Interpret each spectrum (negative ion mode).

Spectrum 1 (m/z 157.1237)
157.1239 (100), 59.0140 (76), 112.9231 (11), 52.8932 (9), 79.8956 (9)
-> Likely formula C9H18O2 ([M-H]-, ion C9H17O2-). Confidence 0.87. The spectrum may be mixed. Observed at 1.8 min. Collision energy 77.
Peak formulas, by exact mass: 157.1239 = precursor | 59.0140 = C2H3O2- (C7H14 lost)
Structure candidates for C9H18O2 [M-H]-, most likely first: Heptyl acetate, CCCCCCCOC(C)=O (28%) | not listed (72%)

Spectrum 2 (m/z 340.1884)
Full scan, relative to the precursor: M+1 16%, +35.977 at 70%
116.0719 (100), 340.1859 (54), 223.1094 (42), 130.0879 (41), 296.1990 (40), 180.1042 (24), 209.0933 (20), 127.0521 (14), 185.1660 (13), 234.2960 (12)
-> Neutral losses: CO2 to 296.1990. Candidate ion formulas, none certain: C16H26N3O5- (71% of fragment height). Top candidate: [M-H]- of C16H27N3O5. Under C16H26N3O5-: peaks explained: 296.1990 C15H26N3O3-, 223.1094 C11H15N2O3-, 209.0933 C10H13N2O3-, 185.1660 C10H21N2O-, 130.0879 C6H12NO2-, 127.0521 C5H7N2O2-, 116.0719 C5H10NO2-. Observed at 1.8 min. Collision energy 77.

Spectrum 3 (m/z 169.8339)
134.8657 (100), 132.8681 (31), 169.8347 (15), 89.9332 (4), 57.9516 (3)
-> Reads as inorganic or metal-containing ion. Confidence 0.65. Observed at 1.8 min. Collision energy 77.

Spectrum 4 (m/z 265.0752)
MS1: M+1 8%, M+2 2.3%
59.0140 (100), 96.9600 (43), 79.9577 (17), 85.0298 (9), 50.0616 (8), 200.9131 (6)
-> Likely formula C10H18O6S ([M-H]-, ion C10H17O6S-). A better scan would help confirm this. Confidence 0.79. Observed at 1.8 min. Collision energy 77.
Peak formulas, by exact mass: 96.9600 = HO4S- (C10H16O2 lost) | 85.0298 = C4H5O2- (C6H12O4S lost) | 59.0140 = C2H3O2-

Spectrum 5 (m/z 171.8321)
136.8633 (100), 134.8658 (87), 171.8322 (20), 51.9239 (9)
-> Reads as inorganic or metal-containing ion. A better scan would help confirm this. Confidence 0.78. Observed at 1.8 min. Collision energy 77.

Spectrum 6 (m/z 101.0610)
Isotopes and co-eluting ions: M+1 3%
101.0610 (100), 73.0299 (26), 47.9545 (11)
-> Likely formula C5H10O2 ([M-H]-, ion C5H9O2-). A better scan would help confirm this. Confidence 0.81. Observed at 1.8 min. Collision energy 77.
Peak formulas, by exact mass: 101.0610 = precursor | 73.0299 = C3H5O2- (C2H4 lost)
Structure candidates for C5H10O2 [M-H]-, most likely first: 2-methylcyclobutane-1,1-diol, CC1CCC1(O)O (33%) | Ethyl propionate, CCOC(=O)CC (4%) | not listed (63%)

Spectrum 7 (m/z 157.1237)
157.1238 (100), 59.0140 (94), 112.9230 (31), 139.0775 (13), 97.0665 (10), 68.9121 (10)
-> Likely formula C9H18O2 ([M-H]-, ion C9H17O2-). Confidence 0.78. The spectrum may be mixed. Observed at 1.9 min. Collision energy 77.
Peak formulas, by exact mass: 157.1238 = precursor | 97.0665 = C6H9O- (C3H8O lost) | 59.0140 = C2H3O2- (C7H14 lost)

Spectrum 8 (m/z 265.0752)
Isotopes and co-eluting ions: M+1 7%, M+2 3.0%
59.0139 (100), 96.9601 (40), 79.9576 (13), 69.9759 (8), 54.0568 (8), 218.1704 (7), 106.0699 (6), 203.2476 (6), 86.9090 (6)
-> Best ion formula, uncertain: C10H17O6S-. A better scan would help confirm this. Confidence 0.87. Observed at 1.9 min. Collision energy 77.
Peak formulas, by exact mass: 96.9601 = HO4S- (C10H16O2 lost) | 59.0139 = C2H3O2-

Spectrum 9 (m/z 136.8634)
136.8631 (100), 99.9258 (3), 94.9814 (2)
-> Reads as inorganic or metal-containing ion. A better scan would help confirm this. Confidence 0.78. Observed at 1.9 min. Collision energy 77.

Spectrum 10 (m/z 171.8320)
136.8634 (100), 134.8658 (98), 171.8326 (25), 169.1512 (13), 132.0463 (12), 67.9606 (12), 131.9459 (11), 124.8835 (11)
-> Reads as inorganic or metal-containing ion. Confidence 0.65. Observed at 1.9 min. Collision energy 77.

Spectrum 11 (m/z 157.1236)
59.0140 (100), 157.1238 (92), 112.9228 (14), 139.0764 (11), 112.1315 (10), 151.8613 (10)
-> Likely formula C9H18O2 ([M-H]-, ion C9H17O2-). Confidence 0.84. The spectrum may be mixed. Observed at 1.9 min. Collision energy 77.
Peak formulas, by exact mass: 157.1238 = precursor | 59.0140 = C2H3O2- (C7H14 lost)
Structure candidates for C9H18O2 [M-H]-, most likely first: Heptyl acetate, CCCCCCCOC(C)=O (28%) | not listed (72%)

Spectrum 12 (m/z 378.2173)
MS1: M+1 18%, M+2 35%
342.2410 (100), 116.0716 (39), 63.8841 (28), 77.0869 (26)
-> Likely formula C17H33N3O4 ([M+Cl]-, ion C17H33ClN3O4-). A better scan would help confirm this. Confidence 0.89. Observed at 1.9 min. Collision energy 77.
Peak formulas, by exact mass: 342.2410 = C17H32N3O4- (HCl lost) | 116.0716 = C5H10NO2-

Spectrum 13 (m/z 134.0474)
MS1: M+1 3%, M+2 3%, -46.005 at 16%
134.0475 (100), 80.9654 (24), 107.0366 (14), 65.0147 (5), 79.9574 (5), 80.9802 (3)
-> Ion formula C5H4N5-; adduct and structure open. Observed at 1.9 min. Collision energy 77.

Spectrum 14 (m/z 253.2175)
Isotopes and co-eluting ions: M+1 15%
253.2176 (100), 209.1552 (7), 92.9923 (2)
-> Likely formula C16H30O2 ([M-H]-, ion C16H29O2-). A better scan would help confirm this. Confidence 0.73. Observed at 2.0 min. Collision energy 77.
Peak formulas, by exact mass: 253.2176 = precursor | 209.1552 = C13H21O2- (C3H8 lost)

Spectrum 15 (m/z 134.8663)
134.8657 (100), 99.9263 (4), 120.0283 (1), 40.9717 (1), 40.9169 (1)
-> Reads as inorganic or metal-containing ion. Confidence 0.65. Observed at 2.0 min. Collision energy 77.

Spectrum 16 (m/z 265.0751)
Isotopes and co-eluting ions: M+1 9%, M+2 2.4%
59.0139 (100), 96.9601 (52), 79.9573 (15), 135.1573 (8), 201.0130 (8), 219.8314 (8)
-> Likely formula C10H18O6S ([M-H]-, ion C10H17O6S-). A better scan would help confirm this. Confidence 0.74. Observed at 2.0 min. Collision energy 77.
Peak formulas, by exact mass: 96.9601 = HO4S- (C10H16O2 lost) | 59.0139 = C2H3O2-

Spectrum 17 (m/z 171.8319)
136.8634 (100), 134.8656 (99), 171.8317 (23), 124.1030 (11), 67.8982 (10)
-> Reads as inorganic or metal-containing ion. A better scan would help confirm this. Confidence 0.78. Observed at 2.0 min. Collision energy 77.

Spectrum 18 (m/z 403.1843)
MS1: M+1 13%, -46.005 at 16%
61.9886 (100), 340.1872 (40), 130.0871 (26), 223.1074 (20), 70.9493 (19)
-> Candidate ion formulas, none certain: C16H27N4O8- (71% of fragment height). Observed at 2.0 min. Collision energy 77.

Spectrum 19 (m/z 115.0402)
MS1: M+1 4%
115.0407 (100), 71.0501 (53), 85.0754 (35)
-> Likely formula C5H8O3 ([M-H]-, ion C5H7O3-). A better scan would help confirm this. Confidence 0.91. Observed at 2.0 min. Collision energy 77.
Peak formulas, by exact mass: 115.0407 = precursor | 71.0501 = C4H7O- (CO2 lost)
Structure candidates for C5H8O3 [M-H]-, most likely first: 3-Oxopentanoic acid, CCC(=O)CC(=O)O (25%) | Levulinic acid, CC(=O)CCC(=O)O (7%) | 5-oxopentanoate, O=CCCCC(=O)O (7%) | 2-Hydroxy-3-methylbut-2-enoic acid, CC(C)=C(O)C(=O)O (5%) | not listed (56%)

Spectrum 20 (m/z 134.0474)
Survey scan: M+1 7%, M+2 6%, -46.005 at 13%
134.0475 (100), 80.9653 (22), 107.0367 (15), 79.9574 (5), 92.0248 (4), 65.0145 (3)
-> Ion formula C5H4N5-; adduct and structure open. Observed at 2.0 min. Collision energy 77.

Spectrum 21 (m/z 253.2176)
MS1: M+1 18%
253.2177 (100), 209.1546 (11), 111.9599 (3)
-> Likely formula C16H30O2 ([M-H]-, ion C16H29O2-). A better scan would help confirm this. Confidence 0.73. Observed at 2.0 min. Collision energy 77.
Peak formulas, by exact mass: 253.2177 = precursor | 209.1546 = C13H21O2- (C3H8 lost)

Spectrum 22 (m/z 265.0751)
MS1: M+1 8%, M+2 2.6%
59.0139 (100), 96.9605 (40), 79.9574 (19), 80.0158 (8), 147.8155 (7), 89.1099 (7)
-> Best ion formula, uncertain: C10H17O6S-. A better scan would help confirm this. Confidence 0.87. Observed at 2.0 min. Collision energy 77.
Peak formulas, by exact mass: 96.9605 = HO4S- (C10H16O2 lost) | 59.0139 = C2H3O2-

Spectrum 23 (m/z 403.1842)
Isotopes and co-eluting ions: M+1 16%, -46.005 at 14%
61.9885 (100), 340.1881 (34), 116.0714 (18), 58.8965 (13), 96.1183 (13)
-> Candidate ion formulas, none certain: C16H27N4O8- (73% of fragment height). Observed at 2.0 min. Collision energy 77.

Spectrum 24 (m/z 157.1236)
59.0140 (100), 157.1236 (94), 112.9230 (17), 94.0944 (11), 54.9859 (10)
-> Likely formula C9H18O2 ([M-H]-, ion C9H17O2-). Confidence 0.86. The spectrum may be mixed. Observed at 2.0 min. Collision energy 77.
Peak formulas, by exact mass: 157.1236 = precursor | 59.0140 = C2H3O2- (C7H14 lost)
Structure candidates for C9H18O2 [M-H]-, most likely first: Heptyl acetate, CCCCCCCOC(C)=O (28%) | not listed (72%)

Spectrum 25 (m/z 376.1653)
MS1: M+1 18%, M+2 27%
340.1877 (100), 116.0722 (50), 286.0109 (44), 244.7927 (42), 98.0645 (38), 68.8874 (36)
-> Ion formula C16H27ClN3O5-; adduct and structure open. This ion alone may not settle the call. Some main peaks are unassigned, so the spectrum may be mixed. Observed at 2.1 min. Collision energy 77.

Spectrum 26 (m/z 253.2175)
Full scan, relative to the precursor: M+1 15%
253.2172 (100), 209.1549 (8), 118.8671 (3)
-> Likely formula C16H30O2 ([M-H]-, ion C16H29O2-). A better scan would help confirm this. Confidence 0.73. Observed at 2.1 min. Collision energy 77.
Peak formulas, by exact mass: 253.2172 = precursor | 209.1549 = C13H21O2- (C3H8 lost)

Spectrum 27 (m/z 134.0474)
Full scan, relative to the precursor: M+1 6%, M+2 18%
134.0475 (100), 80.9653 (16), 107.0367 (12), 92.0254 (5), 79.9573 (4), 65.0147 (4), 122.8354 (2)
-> Ion formula C5H4N5-; adduct and structure open. Observed at 2.1 min. Collision energy 77.

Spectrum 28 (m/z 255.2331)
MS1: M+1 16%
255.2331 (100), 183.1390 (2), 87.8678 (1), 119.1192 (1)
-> Ion formula C16H31O2-; adduct and structure open. Possibly formed in the source. Observed at 2.1 min. Collision energy 77.

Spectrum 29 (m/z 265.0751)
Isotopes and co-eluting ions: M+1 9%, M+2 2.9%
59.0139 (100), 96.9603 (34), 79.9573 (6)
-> Ion formula C10H17O6S-; adduct and structure open. A better scan would help confirm this. Confidence 0.91. Observed at 2.1 min. Collision energy 77.
Peak formulas, by exact mass: 96.9603 = HO4S- (C10H16O2 lost) | 59.0139 = C2H3O2-

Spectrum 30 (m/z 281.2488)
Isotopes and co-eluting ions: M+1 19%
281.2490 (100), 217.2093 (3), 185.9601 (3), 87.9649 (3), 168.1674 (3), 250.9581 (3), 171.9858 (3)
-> Best ion formula, uncertain: C18H33O2-. Possibly formed in the source. Observed at 2.1 min. Collision energy 77.

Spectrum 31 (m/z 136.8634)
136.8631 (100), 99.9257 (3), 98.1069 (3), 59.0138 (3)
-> Reads as inorganic or metal-containing ion. A better scan would help confirm this. Confidence 0.78. Observed at 2.1 min. Collision energy 77.

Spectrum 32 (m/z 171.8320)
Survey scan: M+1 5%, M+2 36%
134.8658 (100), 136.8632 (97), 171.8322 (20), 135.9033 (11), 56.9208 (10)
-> Reads as inorganic or metal-containing ion. Confidence 0.65. Observed at 2.1 min. Collision energy 77.

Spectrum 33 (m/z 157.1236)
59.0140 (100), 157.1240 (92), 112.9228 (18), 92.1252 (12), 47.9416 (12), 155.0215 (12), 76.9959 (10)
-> Likely formula C9H18O2 ([M-H]-, ion C9H17O2-). A better scan would help confirm this. Confidence 0.86. The spectrum may be mixed. Observed at 2.1 min. Collision energy 77.
Peak formulas, by exact mass: 157.1240 = precursor | 59.0140 = C2H3O2- (C7H14 lost)
Structure candidates for C9H18O2 [M-H]-, most likely first: Heptyl acetate, CCCCCCCOC(C)=O (31%) | not listed (69%)

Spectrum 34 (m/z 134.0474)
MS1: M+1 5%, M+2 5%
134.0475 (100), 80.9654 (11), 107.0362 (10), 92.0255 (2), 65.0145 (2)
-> Ion formula C5H4N5-; adduct and structure open. Confidence 1.00. Observed at 2.1 min. Collision energy 77.
Peak formulas, by exact mass: 134.0475 = precursor | 107.0362 = C4H3N4- (HCN lost) | 92.0255 = C4H2N3- (CH2N2 lost) | 65.0145 = C3HN2- (C2H3N3 lost)

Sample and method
Organism: Escherichia coli
MS platform: Thermo Orbitrap Exploris 240
Time: 2 h
Strain: clinical isolate
Material: bacterial cell pellet
Dose: 4x MIC
Dataset: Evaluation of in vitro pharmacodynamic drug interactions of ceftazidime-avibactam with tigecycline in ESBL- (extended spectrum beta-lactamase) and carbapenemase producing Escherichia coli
